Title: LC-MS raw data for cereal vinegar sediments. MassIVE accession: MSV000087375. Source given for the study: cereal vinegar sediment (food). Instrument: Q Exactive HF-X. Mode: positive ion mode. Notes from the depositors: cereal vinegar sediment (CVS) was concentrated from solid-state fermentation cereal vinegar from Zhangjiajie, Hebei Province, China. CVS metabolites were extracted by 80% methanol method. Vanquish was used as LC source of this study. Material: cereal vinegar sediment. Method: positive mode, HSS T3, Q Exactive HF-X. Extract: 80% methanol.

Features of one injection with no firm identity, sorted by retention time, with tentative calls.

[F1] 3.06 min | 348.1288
Dominant (30-100%): 330.1191 [C14H20NO8+ (loss of H2O)] 136.0625 348.1286 [precursor] 130.0505 [C5H8NO3+] | Intermediate (10-30%): 302.1273 312.1089 [C14H18NO7+ (loss of 2 H2O)] 144.0662 [C6H10NO3+] 268.1199 [C13H18NO5+ (loss of CH4O4)] 84.0452 [C4H6NO+] 97.0292 [C5H5O2+]
Result: Ion formula probably C14H22NO9+. Another ion of the same compound would help confirm this. Confidence 0.80.

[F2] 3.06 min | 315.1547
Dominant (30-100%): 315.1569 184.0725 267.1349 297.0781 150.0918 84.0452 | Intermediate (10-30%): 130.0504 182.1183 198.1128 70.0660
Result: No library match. No confident formula. Small ions: 150.0918 C9H12NO+, 130.0504 C5H8NO3+, 84.0452 C4H6NO+, 70.0660 C4H8N+. Commonly read as 84.0452 (glutamate or glutamine fragment), 70.0660 (proline immonium), though other structures fit.

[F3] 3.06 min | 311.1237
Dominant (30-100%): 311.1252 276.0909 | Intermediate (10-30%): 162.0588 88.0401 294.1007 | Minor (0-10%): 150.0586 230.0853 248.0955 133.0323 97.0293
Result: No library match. No confident formula. Small ions: 97.0293 C5H5O2+, 88.0401 C3H6NO2+.

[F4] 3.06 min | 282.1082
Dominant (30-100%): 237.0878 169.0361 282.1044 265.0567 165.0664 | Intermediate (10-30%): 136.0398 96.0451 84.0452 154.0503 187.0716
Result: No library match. No confident formula. Neutral losses: CH3NO to 237.0878. Small ions: 154.0503 C7H8NO3+, 96.0451 C5H6NO+, 84.0452 C4H6NO+.

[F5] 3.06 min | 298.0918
Dominant (30-100%): 212.0924 [C10H14NO4+ (loss of C3H2O3)] 280.1181 298.0943 [precursor] 84.0452 [C4H6NO+] 187.0716 280.0816 280.1552 177.0549 [C10H9O3+] | Intermediate (10-30%): 130.0502 [C5H8NO3+] 81.0343 [C5H5O+]
Result: Ion formula probably C13H16NO7+. Confidence 0.84.

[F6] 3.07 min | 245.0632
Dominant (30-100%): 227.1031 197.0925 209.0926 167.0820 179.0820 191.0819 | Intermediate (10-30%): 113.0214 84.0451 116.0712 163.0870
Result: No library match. No confident formula. Neutral losses: C5H8O4 to 113.0214.

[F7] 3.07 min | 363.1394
Dominant (30-100%): 345.1292 207.0770 267.0983 [C12H15N2O5+ (loss of C2H8O4)] 225.0874 [C10H13N2O4+] 285.1093 [C12H17N2O6+ (loss of C2H6O3)] 363.1363 303.1199 [C12H19N2O7+ (loss of C2H4O2)] 189.0666 [C10H9N2O2+] 249.0875 [C12H13N2O4+] 165.0661 [C8H9N2O2+]
Result: C14H23N2O9+; most likely C14H22N2O9 as [M+H]+. No structure assigned. Confidence 0.99.

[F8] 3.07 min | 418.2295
Dominant (30-100%): 129.1027 [C6H13N2O+] 195.1133 [C10H15N2O2+] 400.1737 213.1240 [C10H17N2O3+] 147.1133 [C6H15N2O2+] 258.1452 [C11H20N3O4+] 144.0660 [C6H10NO3+] 116.0713 [C5H10NO2+] 97.0292 [C5H5O2+] 70.0659 [C4H8N+]
Result: Ion formula probably C17H32N5O7+. Confidence 0.64.
